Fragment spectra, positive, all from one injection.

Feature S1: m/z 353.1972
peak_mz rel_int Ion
67.0226 47
70.0656 184 C4H8N+
74.0969 96 C4H12N+
88.0298 54
91.0545 137 C7H7+
110.0714 204 C5H8N3+
120.0808 166 C8H10N+
123.0914 154 C7H11N2+
135.0920 275 C8H11N2+
154.0864 90 C8H12NO2+ loss of C12H13N3
161.1074 98 C10H13N2+ loss of C10H12N2O2
178.1333 162 C10H16N3+ loss of C10H9NO2
188.1182 117 C11H14N3+ loss of C9H11NO2
189.1021 62 C11H13N2O+ loss of C9H12N2O
207.1224 70
210.1018 91
228.1122 67
235.1189 804 C11H15N4O2+ loss of C9H10
303.3250 113
307.1534 117
335.1502 142
353.1996 999 C20H25N4O2+ (precursor)
Result: Ion formula probably C20H25N4O2+. RT = 2.1 min

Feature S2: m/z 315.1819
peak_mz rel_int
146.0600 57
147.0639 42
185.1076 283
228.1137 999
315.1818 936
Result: Ranked ion formulas (unconfirmed): C17H23N4O2+ (73% of fragment height). The first would be C17H22N4O2 as [M+H]+. If C17H23N4O2+: assigned ions: 228.1137 C13H14N3O+, 185.1076 C12H13N2+, 146.0600 C9H8NO+. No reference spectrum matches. RT = 2.1 min

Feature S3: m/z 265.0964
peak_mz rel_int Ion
93.0701 12
121.0651 143 C8H9O+ loss of C8H4N2O
145.0762 131 C9H9N2+ loss of C7H4O2
157.1048 11
206.0844 175 C14H10N2+•
207.0923 33 C14H11N2+ loss of C2H2O2
219.0920 17 C15H11N2+ loss of CH2O2
222.0916 20 C15H12NO+ loss of HNCO
235.0875 16 C15H11N2O+ loss of CH2O
236.1065 30
247.0858 139
265.0972 999 C16H13N2O2+ (precursor)
Result: Ion formula probably C16H13N2O2+. RT = 2.2 min.
Structure candidates for C16H12N2O2 [M+H]+, most likely first: Perlolyrine, OCc1ccc(-c2nccc3c2[nH]c2ccccc23)o1 0.46 | [2-(9H-pyrido[3,4-b]indol-1-yl)furan-3-yl]methanol, OCc1ccoc1-c1nccc2c1[nH]c1ccccc12 0.06 | other 0.48

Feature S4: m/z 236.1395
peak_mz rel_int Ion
180.0769 388 C8H10N3O2+ loss of C4H8
194.0926 828 C9H12N3O2+ loss of C3H6
208.1448 43 C11H18N3O+ loss of CO
236.1397 999 C12H18N3O2+ (precursor)
Result: Ion formula probably C12H18N3O2+. RT = 2.2 min

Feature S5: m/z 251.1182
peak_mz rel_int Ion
69.0706 54 C5H9+ loss of C11H6N2O
74.0970 45
138.0549 58
138.0664 142
139.0500 84
150.0667 80
206.1290 256
233.1075 999 C16H13N2+ loss of H2O
251.1193 167 C16H15N2O+ (precursor)
Result: [M+H]+ of C16H14N2O, probably Arborine, Cn1c(Cc2ccccc2)nc(=O)c2ccccc21. This scan alone may not settle the call. RT = 2.2 min.
Structure candidates for C16H14N2O [M+H]+, most likely first: Arborine, Cn1c(Cc2ccccc2)nc(=O)c2ccccc21 0.72 | 2-benzyl-6-methyl-3H-quinazolin-4-one, Cc1ccc2nc(Cc3ccccc3)[nH]c(=O)c2c1 0.05 | 2-benzyl-8-methyl-3H-quinazolin-4-one, Cc1cccc2c(=O)[nH]c(Cc3ccccc3)nc12 0.05 | other 0.18

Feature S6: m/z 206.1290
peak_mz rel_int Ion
69.0706 285 C5H9+ loss of C6H7N3O
91.0548 92 C7H7+ loss of C4H9N3O
111.0557 781 C5H7N2O+ loss of C6H9N
116.0532 48
138.0663 360 C6H8N3O+ loss of C5H8
139.0504 999
150.0663 489 C7H8N3O+ loss of C4H8
164.0817 80 C8H10N3O+ loss of C3H6
188.1189 111 C11H14N3+ loss of H2O
206.1301 184 C11H16N3O+ (precursor)
Result: Ion C11H16N3O+, likely [M+H]+ of C11H15N3O; structure open. RT = 2.2 min.
Structure candidates for C11H15N3O [M+H]+, most likely first: 5-methyl-N-[(E)-pent-3-enyl]pyrazine-2-carboxamide, CC=CCCNC(=O)c1cnc(C)cn1 0.24 | N-(1-cyclopropylethyl)-5-methylpyrazine-2-carboxamide, Cc1cnc(C(=O)NC(C)C2CC2)cn1 0.04 | other 0.72

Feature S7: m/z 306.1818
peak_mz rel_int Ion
70.0658 107 C4H8N+
86.0969 121 C5H12N+
154.1228 39 C9H16NO+ loss of C7H8N2O2
165.1024 952 C9H13N2O+ loss of C7H11NO2
177.1022 72 C10H13N2O+ loss of C6H11NO2
181.1338 164 C10H17N2O+ loss of C6H7NO2
191.0815 39 C10H11N2O2+ loss of C6H13NO
191.1183 39 C11H15N2O+ loss of C5H9NO2
192.1134 49 C10H14N3O+ loss of C6H10O2
193.0974 865 C10H13N2O2+ loss of C6H11NO
205.0978 49 C11H13N2O2+ loss of C5H11NO
209.1283 61 C11H17N2O2+ loss of C5H7NO
222.1235 57 C11H16N3O2+ loss of C5H8O
249.1601 42 C14H21N2O2+ loss of C2H3NO
260.0904 89
277.1542 62
278.1000 120
278.1872 42 C15H24N3O2+ loss of CO
288.1126 39
288.1707 96 C16H22N3O2+ loss of H2O
289.1175 42
306.1816 999 C16H24N3O3+ (precursor)
Result: Ion formula probably C16H24N3O3+. RT = 2.3 min

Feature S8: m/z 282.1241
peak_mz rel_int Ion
69.0705 70 C5H9+
70.0659 27 C4H8N+
80.0499 69 C5H6N+
86.0971 30
94.0291 34 C5H4NO+ loss of C11H12N2O
125.0710 31 C6H9N2O+ loss of C10H7NO
130.0653 74 C9H8N+ loss of C7H8N2O2
132.0810 63 C9H10N+ loss of C7H6N2O2
144.0811 54 C10H10N+ loss of C6H6N2O2
148.1118 38
151.0502 215 C7H7N2O2+ loss of C9H9N
152.0341 22
153.0663 78 C7H9N2O2+ loss of C9H7N
158.0603 27 C10H8NO+ loss of C6H8N2O
163.0505 405 C8H7N2O2+ loss of C8H9N
170.0602 126 C11H8NO+ loss of C5H8N2O
176.1075 29
177.0660 33 C9H9N2O2+ loss of C7H7N
177.1042 23
181.0608 46
183.1147 25
185.0714 28 C11H9N2O+ loss of C5H7NO
197.1075 100 C13H13N2+ loss of C3H3NO2
208.0763 84 C14H10NO+ loss of C2H6N2O
209.1077 215 C14H13N2+ loss of C2H3NO2
211.0869 22 C13H11N2O+ loss of C3H5NO
211.1224 31
219.1130 416
225.1029 184 C14H13N2O+ loss of C2H3NO
226.1328 36
236.1185 41 C15H14N3+ loss of CH2O2
237.1022 408 C15H13N2O+ loss of CH3NO
239.1171 22
254.1289 283 C15H16N3O+ loss of CO
265.0971 52 C16H13N2O2+ loss of NH3
282.1242 999 C16H16N3O2+ (precursor)
Result: Composition C16H16N3O2+; not identified further. RT = 2.3 min

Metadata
Species: Bacillus subtilis
Run details: treatment: sulfadimethoxine
Project: ChemProp2-Xenobiotic Metabolism
